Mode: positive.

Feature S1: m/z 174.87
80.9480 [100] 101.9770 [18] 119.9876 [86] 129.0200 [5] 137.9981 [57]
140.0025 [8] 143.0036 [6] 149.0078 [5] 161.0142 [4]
Likely inorganic or metal-containing ion. Confidence 0.80. tR 0.6 min.

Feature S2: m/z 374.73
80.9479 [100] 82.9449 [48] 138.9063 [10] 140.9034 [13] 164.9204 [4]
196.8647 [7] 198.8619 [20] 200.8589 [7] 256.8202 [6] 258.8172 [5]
Likely inorganic or metal-containing ion. Confidence 0.80. tR 0.7 min.

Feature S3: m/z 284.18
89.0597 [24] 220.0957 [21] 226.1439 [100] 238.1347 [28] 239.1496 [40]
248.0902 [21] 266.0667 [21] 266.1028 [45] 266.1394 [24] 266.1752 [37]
By mass alone: 89.0597 C4H9O2+. Commonly read as 89.0597 (polyethylene glycol unit), though other structures fit. tR 1.9 min.

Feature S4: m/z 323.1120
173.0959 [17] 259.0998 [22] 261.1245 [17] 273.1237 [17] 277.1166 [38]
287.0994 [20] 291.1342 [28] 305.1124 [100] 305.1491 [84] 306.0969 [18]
Likely calcium adduct ion: CaC14H23N2O2S+. Confidence 0.57. tR 2.8 min.

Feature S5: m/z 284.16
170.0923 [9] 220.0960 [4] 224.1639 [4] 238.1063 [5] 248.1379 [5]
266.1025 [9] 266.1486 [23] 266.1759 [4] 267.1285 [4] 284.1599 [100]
Unknown. tR 3.5 min.

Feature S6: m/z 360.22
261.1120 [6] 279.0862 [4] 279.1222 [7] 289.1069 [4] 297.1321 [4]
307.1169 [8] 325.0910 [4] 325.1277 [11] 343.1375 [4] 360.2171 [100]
No annotation. tR 3.7 min.

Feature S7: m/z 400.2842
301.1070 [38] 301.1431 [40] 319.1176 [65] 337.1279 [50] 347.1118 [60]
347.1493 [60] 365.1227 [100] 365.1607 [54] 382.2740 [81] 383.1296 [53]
Not annotated. tR 4.1 min.

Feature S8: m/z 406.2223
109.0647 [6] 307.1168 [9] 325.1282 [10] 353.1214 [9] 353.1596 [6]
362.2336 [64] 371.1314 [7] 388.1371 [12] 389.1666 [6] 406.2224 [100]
By mass alone: 109.0647 C7H9O+. tR 4.3 min.

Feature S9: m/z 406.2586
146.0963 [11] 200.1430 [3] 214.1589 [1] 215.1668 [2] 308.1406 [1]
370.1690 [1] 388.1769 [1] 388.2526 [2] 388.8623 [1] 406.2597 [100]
By mass alone: 146.0963 C10H12N+. tR 4.8 min.

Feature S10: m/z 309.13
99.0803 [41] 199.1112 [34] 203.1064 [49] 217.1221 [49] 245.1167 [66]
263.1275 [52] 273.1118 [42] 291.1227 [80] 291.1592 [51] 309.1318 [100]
By mass alone: 99.0803 C6H11O+. tR 5.2 min.

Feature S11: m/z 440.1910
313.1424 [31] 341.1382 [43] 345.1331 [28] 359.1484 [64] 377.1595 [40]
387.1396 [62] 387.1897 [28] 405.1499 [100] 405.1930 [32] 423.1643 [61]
No annotation. tR 5.2 min.

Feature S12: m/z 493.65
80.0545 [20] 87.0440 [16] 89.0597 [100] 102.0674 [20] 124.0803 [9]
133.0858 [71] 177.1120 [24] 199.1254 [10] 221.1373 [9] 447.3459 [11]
By mass alone: 89.0597 C4H9O2+, 87.0440 C4H7O2+. Commonly read as 89.0597 (polyethylene glycol unit), though other structures fit. tR 6.2 min.

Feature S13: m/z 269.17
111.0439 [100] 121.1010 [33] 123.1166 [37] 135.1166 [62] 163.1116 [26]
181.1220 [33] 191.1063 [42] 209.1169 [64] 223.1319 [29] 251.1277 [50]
By mass alone: 163.1116 C11H15O+, 123.1166 C9H15+. tR 6.6 min.

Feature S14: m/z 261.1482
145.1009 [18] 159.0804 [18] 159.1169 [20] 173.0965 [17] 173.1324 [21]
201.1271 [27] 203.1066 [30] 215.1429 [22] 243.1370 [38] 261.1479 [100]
By mass alone: 173.1324 C13H17+, 159.1169 C12H15+. tR 8.2 min.

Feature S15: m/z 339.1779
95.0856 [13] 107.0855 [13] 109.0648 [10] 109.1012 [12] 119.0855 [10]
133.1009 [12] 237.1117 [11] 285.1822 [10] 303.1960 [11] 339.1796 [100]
By mass alone: 119.0855 C9H11+, 109.1012 C8H13+, 109.0648 C7H9O+, 107.0855 C8H11+, 95.0856 C7H11+. tR 8.5 min.

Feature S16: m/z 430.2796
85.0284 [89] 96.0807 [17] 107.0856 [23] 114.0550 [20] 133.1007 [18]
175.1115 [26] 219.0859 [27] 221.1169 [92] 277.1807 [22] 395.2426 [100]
By mass alone: 114.0550 C5H8NO2+, 107.0856 C8H11+, 96.0807 C6H10N+, 85.0284 C4H5O2+. tR 8.7 min.

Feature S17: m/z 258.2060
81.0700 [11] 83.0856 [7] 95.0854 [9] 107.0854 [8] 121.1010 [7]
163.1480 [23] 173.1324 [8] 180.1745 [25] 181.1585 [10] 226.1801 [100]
By mass alone: 95.0854 C7H11+, 83.0856 C6H11+, 81.0700 C6H9+. tR 9.0 min.

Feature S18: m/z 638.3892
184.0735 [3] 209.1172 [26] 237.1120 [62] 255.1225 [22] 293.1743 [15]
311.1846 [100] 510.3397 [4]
Not annotated. tR 9.2 min.

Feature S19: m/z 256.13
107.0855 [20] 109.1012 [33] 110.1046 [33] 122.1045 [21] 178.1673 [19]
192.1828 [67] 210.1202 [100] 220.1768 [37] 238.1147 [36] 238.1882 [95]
By mass alone: 109.1012 C8H13+, 107.0855 C8H11+. tR 9.2 min.

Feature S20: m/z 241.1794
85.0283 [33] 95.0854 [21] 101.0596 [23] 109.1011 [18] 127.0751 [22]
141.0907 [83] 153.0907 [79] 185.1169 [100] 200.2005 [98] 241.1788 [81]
By mass alone: 109.1011 C8H13+, 101.0596 C5H9O2+, 95.0854 C7H11+, 85.0283 C4H5O2+. tR 10.0 min.

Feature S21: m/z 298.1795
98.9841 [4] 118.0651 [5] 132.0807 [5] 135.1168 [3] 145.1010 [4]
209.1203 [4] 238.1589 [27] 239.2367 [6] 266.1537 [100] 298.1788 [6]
By mass alone: 132.0807 C9H10N+. tR 10.2 min.

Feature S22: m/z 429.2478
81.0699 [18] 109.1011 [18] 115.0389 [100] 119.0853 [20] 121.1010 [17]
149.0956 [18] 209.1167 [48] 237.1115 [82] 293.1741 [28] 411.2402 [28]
By mass alone: 121.1010 C9H13+, 119.0853 C9H11+, 115.0389 C5H7O3+, 109.1011 C8H13+, 81.0699 C6H9+. tR 10.2 min.

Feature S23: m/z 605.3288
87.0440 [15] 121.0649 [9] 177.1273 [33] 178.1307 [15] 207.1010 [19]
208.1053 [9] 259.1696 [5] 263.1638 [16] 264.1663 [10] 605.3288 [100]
By mass alone: 121.0649 C8H9O+, 87.0440 C4H7O2+. tR 10.2 min.

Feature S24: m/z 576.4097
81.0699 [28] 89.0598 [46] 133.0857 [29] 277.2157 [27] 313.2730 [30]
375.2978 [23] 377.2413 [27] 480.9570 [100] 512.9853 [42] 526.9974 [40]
By mass alone: 89.0598 C4H9O2+, 81.0699 C6H9+. Commonly read as 89.0598 (polyethylene glycol unit), though other structures fit. tR 10.4 min.

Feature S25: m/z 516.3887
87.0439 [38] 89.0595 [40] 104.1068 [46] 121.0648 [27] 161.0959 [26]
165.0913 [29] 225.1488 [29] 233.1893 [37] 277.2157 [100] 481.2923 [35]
By mass alone: 121.0648 C8H9O+, 104.1068 C5H14NO+, 89.0595 C4H9O2+, 87.0439 C4H7O2+. Commonly read as 104.1068 (choline), 89.0595 (polyethylene glycol unit), though other structures fit. tR 10.7 min.

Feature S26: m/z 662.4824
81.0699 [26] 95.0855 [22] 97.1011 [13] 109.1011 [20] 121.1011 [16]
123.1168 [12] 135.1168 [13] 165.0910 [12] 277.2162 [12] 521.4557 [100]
By mass alone: 135.1168 C10H15+, 123.1168 C9H15+, 121.1011 C9H13+, 109.1011 C8H13+, 97.1011 C7H13+, 95.0855 C7H11+, 81.0699 C6H9+. tR 10.8 min.

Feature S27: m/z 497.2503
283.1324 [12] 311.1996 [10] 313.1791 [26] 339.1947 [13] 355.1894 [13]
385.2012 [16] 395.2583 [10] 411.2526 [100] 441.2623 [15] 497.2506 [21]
Not annotated. tR 10.8 min.

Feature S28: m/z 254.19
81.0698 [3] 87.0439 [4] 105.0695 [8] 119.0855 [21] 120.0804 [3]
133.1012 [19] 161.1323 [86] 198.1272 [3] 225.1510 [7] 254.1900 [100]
By mass alone: 161.1323 C12H17+, 119.0855 C9H11+, 105.0695 C8H9+. tR 10.9 min.

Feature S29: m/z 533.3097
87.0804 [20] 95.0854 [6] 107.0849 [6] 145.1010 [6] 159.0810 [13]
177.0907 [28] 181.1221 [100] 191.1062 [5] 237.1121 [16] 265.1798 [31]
By mass alone: 107.0849 C8H11+, 95.0854 C7H11+, 87.0804 C5H11O+. tR 10.9 min.

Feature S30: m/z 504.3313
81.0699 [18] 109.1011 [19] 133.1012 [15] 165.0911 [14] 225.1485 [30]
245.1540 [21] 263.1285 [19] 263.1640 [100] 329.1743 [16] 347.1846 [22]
By mass alone: 109.1011 C8H13+, 81.0699 C6H9+. tR 11.0 min.
